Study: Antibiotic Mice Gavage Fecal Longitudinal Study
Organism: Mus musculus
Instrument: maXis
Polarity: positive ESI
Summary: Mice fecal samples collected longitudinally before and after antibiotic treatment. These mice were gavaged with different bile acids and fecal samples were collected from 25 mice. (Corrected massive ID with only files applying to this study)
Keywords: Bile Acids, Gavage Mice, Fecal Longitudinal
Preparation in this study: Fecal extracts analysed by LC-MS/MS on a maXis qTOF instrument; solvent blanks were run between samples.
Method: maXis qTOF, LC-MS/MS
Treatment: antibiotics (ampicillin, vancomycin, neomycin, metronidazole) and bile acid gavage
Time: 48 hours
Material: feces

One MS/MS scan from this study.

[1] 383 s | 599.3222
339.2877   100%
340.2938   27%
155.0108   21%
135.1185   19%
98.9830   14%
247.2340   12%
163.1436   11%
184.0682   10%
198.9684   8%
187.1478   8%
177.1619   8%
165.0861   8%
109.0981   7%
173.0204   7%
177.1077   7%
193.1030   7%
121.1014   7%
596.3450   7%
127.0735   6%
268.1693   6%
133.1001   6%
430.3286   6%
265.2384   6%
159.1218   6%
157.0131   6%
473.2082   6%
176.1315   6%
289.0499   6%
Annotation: Low-mass fragments fit 163.1436 C7H19N2O2+, 157.0131 C6H5O5+, 133.1001 C10H13+, 121.1014 C9H13+. No confident formula. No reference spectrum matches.
